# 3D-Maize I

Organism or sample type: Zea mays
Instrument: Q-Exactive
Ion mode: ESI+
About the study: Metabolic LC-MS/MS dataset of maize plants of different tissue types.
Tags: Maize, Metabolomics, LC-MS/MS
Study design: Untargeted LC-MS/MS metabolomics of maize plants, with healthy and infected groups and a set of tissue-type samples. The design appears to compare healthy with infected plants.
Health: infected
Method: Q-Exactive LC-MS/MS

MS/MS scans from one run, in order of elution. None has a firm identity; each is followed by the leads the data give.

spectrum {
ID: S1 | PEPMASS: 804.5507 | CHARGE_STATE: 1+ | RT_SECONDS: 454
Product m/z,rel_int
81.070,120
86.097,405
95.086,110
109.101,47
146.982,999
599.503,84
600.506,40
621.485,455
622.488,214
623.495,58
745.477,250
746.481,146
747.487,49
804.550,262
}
Tentatively the lipid PC 36:4 (C44H80NO8P, [M+Na]+).
Peaks: 81.070: C6H9+ | 86.097: C5H12N+ | 95.086: C7H11+ | 109.101: C8H13+ | 146.982: C2H5NaO4P+ | 745.477: C41H71NaO8P+ (C3H9N lost) | 804.550: C44H80NNaO8P+ precursor

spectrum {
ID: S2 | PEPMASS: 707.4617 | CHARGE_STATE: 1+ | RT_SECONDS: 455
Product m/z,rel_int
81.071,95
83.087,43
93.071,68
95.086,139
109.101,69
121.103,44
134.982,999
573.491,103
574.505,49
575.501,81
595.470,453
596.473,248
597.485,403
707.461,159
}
C38H69NaO8P+; most likely C38H69O8P as [M+Na]+. No structure assigned. Likely class: Glycerophospholipids. This scan alone may not settle the call.
Peaks: 81.071: C6H9+ | 93.071: C7H9+ | 95.086: C7H11+ | 109.101: C8H13+ | 134.982: CH5NaO4P+ | 573.491: C37H65O4+ | 575.501: C35H68NaO4+ | 597.485: C37H66NaO4+ | 707.461: C38H69NaO8P+ precursor
Possible structures for C38H69O8P [M+Na]+ (probability): 0.16 CCC=CCC=CCC=CCCCCCCCC(=O)OC(COC(=O)CCCCCCCCCCCCCCC)COP(=O)(O)OC | 0.09 CCC=CCC=CCC=CCCCCCCCCCC(=O)OC(COC(=O)CCCCCCCCCCCCC)COP(=O)(O)OC | 0.04 CCCCC=CCC=CCCCCCCCC(=O)OC(COC(=O)CCCCCCCC=CCCCCCCC)COP(=O)(O)OC | 0.71 not listed

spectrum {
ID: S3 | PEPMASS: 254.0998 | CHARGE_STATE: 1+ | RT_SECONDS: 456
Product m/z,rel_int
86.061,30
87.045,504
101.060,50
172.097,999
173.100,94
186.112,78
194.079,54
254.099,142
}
[M+Na]+ of C10H17NO5; best candidate, uncertain: 2-[acetyl(2-acetyloxyethyl)amino]ethyl acetate, CC(=O)OCCN(CCOC(C)=O)C(C)=O. Likely class: Carboxylic acids and derivatives.
Peaks: 87.045: C4H7O2+ | 101.060: C5H9O2+ | 172.097: C8H14NO3+ (C2H3NaO2 lost) | 186.112: C9H16NO3+ (CHNaO2 lost) | 194.079: C8H13NNaO3+ (C2H4O2 lost) | 254.099: C10H17NNaO5+ precursor
Possible structures for C10H17NO5 [M+Na]+ (probability): 0.65 2-[acetyl(2-acetyloxyethyl)amino]ethyl acetate, CC(=O)OCCN(CCOC(C)=O)C(C)=O | 0.35 not listed

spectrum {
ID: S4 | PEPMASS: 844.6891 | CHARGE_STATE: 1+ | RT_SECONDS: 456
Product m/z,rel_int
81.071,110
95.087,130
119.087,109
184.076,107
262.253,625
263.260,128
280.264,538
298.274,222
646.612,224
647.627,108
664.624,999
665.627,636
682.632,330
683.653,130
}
Tentatively the lipid HexCer 42:1;O4 (C48H93NO10, [M+H]+).
Peaks: 184.076: C12H10NO+ | 262.253: C18H32N+ | 280.264: C18H34NO+ | 298.274: C18H36NO2+ | 646.612: C42H80NO3+ | 664.624: C42H82NO4+ | 665.627: C46H81O2+ | 683.653: C43H87O5+

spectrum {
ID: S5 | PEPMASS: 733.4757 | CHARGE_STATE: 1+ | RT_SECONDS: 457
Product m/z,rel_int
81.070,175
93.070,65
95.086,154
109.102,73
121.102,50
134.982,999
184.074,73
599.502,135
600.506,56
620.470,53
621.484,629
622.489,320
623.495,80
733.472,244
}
Tentatively CCCCCC=CCC=CCCCCCCCC(=O)OCC(COP(=O)(O)OC)OC(=O)CCCCCCCC=CCC=CCCCCC or a related isomer (C40H71O8P, [M+Na]+). This scan alone may not settle the call.
Peaks: 81.070: C6H9+ | 93.070: C7H9+ | 95.086: C7H11+ | 109.102: C8H13+ | 121.102: C9H13+ | 134.982: CH5NaO4P+ | 733.472: C40H71NaO8P+ precursor
Possible structures for C40H71O8P [M+Na]+ (probability): 0.58 CCCCCC=CCC=CCCCCCCCC(=O)OCC(COP(=O)(O)OC)OC(=O)CCCCCCCC=CCC=CCCCCC | 0.03 CCC=CCC=CCC=CCCCCCCCCCC(=O)OC(COC(=O)CCCCCCCC=CCCCCCC)COP(=O)(O)OC | 0.39 not listed

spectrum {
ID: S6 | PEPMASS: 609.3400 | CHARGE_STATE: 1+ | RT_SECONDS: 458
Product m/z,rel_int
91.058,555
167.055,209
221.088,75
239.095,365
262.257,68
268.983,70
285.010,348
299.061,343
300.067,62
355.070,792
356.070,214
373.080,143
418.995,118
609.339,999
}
Reads as siloxane background ion.

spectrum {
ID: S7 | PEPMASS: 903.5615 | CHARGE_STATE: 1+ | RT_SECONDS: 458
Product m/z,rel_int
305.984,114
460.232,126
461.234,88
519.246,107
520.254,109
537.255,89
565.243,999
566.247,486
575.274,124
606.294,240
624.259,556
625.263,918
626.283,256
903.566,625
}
Best ion formula, uncertain: C55H75N4O7+. This scan alone may not settle the call.

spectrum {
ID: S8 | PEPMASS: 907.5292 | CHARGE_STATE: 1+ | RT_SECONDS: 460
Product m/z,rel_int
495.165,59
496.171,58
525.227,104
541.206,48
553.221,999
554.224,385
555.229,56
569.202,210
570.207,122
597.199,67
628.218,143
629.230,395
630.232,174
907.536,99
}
Best ion formula, uncertain: C55H72N4NaO6+. Another ion of the same compound would help confirm this.
Peaks: 541.206: C28H30N4NaO6+ | 553.221: C33H30N4NaO3+ | 570.207: C35H28N3O5+ | 597.199: C35H30N2NaO6+ | 907.536: C55H72N4NaO6+ precursor
